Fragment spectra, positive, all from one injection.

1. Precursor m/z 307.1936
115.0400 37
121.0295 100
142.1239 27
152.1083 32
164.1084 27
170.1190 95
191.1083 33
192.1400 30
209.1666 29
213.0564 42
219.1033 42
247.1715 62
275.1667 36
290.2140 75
Ion formula probably C18H27O4+. (p = 0.65). Retention time: 7.3 min.
Fragment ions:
- m/z 115.0400 C5H7O3+ (loss of C13H20O)
- m/z 121.0295 C7H5O2+ (loss of C11H22O2)
- m/z 191.1083 C12H15O2+ (loss of C6H12O2)
- m/z 219.1033 C13H15O3+ (loss of C5H12O)
- m/z 247.1715 C16H23O2+ (loss of C2H4O2)
- m/z 275.1667 C17H23O3+ (loss of CH4O)

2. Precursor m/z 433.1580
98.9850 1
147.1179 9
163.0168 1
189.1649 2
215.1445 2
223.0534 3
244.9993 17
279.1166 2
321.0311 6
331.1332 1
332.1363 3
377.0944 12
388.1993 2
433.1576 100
Mass differences fit C4H8 to 377.0944. Fragments with one fitting formula: 147.1179 C11H15+. Tentative formulas, best first: C24H27NaO4P+, score 0.11. Retention time: 7.0 min.

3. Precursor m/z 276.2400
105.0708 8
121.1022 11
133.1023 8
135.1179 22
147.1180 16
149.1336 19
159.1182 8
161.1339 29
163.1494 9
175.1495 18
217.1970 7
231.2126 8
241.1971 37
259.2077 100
No confident match or formula. Retention time: 6.4 min.

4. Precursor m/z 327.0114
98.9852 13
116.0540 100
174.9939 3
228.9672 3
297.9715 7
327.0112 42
Composition C9H19Cl3O4P+; not identified further. A better scan would help confirm this. Much of the strong signal is not assigned to this ion. Retention time: 5.5 min.

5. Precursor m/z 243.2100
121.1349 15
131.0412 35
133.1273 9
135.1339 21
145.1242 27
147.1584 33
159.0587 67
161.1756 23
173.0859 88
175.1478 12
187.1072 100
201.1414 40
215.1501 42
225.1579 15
Mass differences fit C5H8 to 175.1478. Fragments with one fitting formula: 145.1242 C8H17O2+. Retention time: 6.0 min.

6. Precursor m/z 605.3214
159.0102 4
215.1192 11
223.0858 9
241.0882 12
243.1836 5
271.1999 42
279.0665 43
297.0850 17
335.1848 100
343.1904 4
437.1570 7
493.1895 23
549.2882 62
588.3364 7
Composition C33H51O6P2+; not identified further. A better scan would help confirm this. Retention time: 8.7 min.

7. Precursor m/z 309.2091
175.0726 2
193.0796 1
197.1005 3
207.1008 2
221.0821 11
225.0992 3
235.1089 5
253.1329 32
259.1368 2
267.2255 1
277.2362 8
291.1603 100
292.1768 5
Composition C18H29O4+; not identified further. A better scan would help confirm this. Much of the strong signal is not assigned to this ion. Retention time: 6.7 min.

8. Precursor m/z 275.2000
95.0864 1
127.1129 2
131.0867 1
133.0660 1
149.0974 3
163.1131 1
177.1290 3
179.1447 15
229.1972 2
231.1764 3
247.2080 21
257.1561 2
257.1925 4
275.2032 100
Ion formula probably C18H27O2+. (p = 0.80). Retention time: 5.2 min.
Fragment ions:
- m/z 95.0864 C7H11+ (loss of C11H16O2)
- m/z 127.1129 C8H15O+ (loss of C10H12O)
- m/z 131.0867 C10H11+ (loss of C8H16O2)
- m/z 133.0660 C9H9O+ (loss of C9H18O)
- m/z 149.0974 C10H13O+ (loss of C8H14O)
- m/z 163.1131 C11H15O+ (loss of C7H12O)
- m/z 177.1290 C12H17O+ (loss of C6H10O)
- m/z 179.1447 C12H19O+ (loss of C6H8O)
- m/z 229.1972 C17H25+ (loss of CH2O2)
- m/z 231.1764 C16H23O+ (loss of C2H4O)
- m/z 247.2080 C17H27O+ (loss of CO)
- m/z 257.1925 C18H25O+ (loss of H2O)
- m/z 275.2032 C18H27O2+ precursor

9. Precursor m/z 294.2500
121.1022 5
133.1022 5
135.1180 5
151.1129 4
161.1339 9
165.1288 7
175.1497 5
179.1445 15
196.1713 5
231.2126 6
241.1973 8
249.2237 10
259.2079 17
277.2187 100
Not annotated. Retention time: 9.4 min.

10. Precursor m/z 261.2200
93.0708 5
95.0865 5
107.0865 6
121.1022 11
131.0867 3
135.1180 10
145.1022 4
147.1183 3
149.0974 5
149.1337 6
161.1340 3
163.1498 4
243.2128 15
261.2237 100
Fragments with one fitting formula: 95.0865 C7H11+. Retention time: 5.4 min.

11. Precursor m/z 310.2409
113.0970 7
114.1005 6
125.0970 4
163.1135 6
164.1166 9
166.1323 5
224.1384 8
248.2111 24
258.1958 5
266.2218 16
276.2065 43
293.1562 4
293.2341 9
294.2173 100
Composition C18H32NO3+; not identified further. A better scan would help confirm this. Retention time: 7.1 min.

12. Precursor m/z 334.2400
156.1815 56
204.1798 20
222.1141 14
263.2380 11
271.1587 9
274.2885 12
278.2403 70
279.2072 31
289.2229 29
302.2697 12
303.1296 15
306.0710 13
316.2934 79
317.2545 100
Ion formula probably C20H32NO3+. Retention time: 6.9 min.

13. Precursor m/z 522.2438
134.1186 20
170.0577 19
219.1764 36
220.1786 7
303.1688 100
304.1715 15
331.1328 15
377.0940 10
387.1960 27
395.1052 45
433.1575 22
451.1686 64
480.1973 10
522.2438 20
Mass differences fit C3H6 to 480.1973. Fragments with one fitting formula: 170.0577 C6H8N3O3+, 134.1186 C6H16NO2+. Retention time: 9.0 min.

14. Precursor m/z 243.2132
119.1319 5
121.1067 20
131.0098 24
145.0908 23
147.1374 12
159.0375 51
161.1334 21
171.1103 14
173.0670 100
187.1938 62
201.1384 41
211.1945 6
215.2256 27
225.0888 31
Ion formula probably C18H27+. Possibly formed in the source. Much of the strong signal is not assigned to this ion. Retention time: 8.0 min.

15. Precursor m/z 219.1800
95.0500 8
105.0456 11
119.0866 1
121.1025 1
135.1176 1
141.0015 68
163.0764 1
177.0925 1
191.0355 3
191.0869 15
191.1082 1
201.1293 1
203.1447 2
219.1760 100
Not annotated. Retention time: 8.8 min.

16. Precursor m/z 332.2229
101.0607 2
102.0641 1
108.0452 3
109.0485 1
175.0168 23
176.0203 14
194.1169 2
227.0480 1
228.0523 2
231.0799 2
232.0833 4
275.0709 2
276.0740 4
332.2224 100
Ion formula probably C18H31NNaO3+. This ion alone may not settle the call. Retention time: 7.2 min.

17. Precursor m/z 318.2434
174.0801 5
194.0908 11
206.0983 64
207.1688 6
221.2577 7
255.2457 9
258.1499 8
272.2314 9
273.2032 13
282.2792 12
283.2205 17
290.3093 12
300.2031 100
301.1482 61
Composition C18H33NNaO2+; not identified further. This ion alone may not settle the call. Retention time: 9.5 min.

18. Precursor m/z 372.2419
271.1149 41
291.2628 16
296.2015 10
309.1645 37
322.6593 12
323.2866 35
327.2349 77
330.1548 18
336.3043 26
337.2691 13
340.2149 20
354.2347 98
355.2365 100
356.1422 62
Ion formula probably C19H34NO6+. Much of the strong signal is not assigned to this ion. Retention time: 8.9 min.

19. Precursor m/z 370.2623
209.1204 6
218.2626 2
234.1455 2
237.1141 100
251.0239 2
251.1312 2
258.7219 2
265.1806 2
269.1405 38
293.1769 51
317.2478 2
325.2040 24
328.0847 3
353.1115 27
Mass differences fit C2H7N to 325.2040. Tentative formulas, best first: C20H36NO5+, score 0.16. Retention time: 9.8 min.

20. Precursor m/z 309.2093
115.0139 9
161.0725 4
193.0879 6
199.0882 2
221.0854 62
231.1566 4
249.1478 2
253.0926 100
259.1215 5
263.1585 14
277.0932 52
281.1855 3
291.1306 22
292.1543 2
Composition C18H29O4+; not identified further. A better scan would help confirm this. Much of the strong signal is not assigned to this ion. Retention time: 8.4 min.

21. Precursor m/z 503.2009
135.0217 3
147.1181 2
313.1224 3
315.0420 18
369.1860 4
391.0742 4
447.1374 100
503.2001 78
Mass differences fit C4H8 to 447.1374. Tentative formulas, best first: C23H37O8P2+, score 0.22. Retention time: 8.8 min.

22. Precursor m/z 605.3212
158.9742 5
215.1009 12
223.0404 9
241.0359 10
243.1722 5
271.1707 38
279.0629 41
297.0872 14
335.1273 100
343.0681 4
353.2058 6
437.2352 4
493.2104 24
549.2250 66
Composition C33H51O6P2+; not identified further. A better scan would help confirm this. Retention time: 6.6 min.

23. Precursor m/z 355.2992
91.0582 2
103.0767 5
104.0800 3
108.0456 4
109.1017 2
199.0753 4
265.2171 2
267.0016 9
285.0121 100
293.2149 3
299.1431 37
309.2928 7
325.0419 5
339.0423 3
Reads as siloxane background ion. (p = 0.95). Retention time: 7.1 min.

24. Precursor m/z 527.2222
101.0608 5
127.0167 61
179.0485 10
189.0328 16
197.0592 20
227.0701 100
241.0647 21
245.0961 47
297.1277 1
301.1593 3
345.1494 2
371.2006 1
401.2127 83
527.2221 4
C22H41O10P2+; most likely C22H40O10P2 as [M+H]+. No structure assigned. (p = 0.81). Retention time: 7.3 min.
Chance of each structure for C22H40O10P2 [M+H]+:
- COP(=O)(OC)OCC(CO)(CO)COP(=O)(OC)Oc1ccc(C(C)(C)C)cc1C(C)(C)C (in silico), p=0.14
- other, p=0.86
Fragment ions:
- m/z 101.0608 C5H9O2+
- m/z 127.0167 C2H8O4P+
- m/z 179.0485 C6H12O4P+
- m/z 189.0328 C7H10O4P+
- m/z 197.0592 C6H14O5P+
- m/z 227.0701 C7H16O6P+
- m/z 241.0647 C11H14O4P+
- m/z 245.0961 C11H18O4P+
- m/z 401.2127 C20H34O6P+ (loss of C2H7O4P)
- m/z 527.2221 C22H41O10P2+ precursor

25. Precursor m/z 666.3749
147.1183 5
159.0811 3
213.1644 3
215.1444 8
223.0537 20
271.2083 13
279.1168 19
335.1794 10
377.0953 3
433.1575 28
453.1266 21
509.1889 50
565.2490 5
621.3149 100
Mass differences fit C2H7N to 621.3149. Fragments with one fitting formula: 147.1183 C11H15+. Retention time: 5.3 min.

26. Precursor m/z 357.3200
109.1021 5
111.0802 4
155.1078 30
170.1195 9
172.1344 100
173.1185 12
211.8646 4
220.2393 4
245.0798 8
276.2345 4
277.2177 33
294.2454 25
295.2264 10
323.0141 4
Fragments with one fitting formula: 155.1078 C9H15O2+, 109.1021 C8H13+. Retention time: 5.1 min.

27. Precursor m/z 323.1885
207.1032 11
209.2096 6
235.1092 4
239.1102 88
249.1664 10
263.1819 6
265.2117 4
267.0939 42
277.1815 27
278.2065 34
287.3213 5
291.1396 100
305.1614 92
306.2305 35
Composition C18H27O5+; not identified further. A better scan would help confirm this. Much of the strong signal is not assigned to this ion. Retention time: 9.5 min.

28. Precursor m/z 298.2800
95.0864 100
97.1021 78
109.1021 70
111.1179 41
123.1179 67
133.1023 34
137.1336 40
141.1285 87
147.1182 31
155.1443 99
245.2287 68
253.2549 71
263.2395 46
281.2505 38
Fragments with one fitting formula: 97.1021 C7H13+, 95.0864 C7H11+. Retention time: 7.4 min.

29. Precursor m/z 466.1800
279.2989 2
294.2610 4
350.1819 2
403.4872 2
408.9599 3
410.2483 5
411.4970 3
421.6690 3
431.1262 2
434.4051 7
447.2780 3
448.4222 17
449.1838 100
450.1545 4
Ion formula probably C19H34NO8P2+. This ion alone may not settle the call. Much of the strong signal is not assigned to this ion. Retention time: 6.4 min.

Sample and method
Species: Mus musculus
Acquired on: LTQ Orbitrap Velos
Study design: Lipidomics of mouse dendritic cells infected with wild-type West Nile virus (NY strain), compared with mock-inoculated and untreated cells. Cells were sampled over a time course from 0 to 24 hours with two biological replicates per condition.
Preparation in this study: Lipid extraction from about 2x10^5 dendritic cells; LC-MS in positive ion mode on an LTQ Orbitrap Velos.
This injection: time: 0 h; material: dendritic cells; method: lipidomics, positive mode, LTQ Orbitrap Velos; treatment: untreated
Project: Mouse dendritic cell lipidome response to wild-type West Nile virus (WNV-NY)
Keywords: omics, proteomics, West Nile virus
Accession: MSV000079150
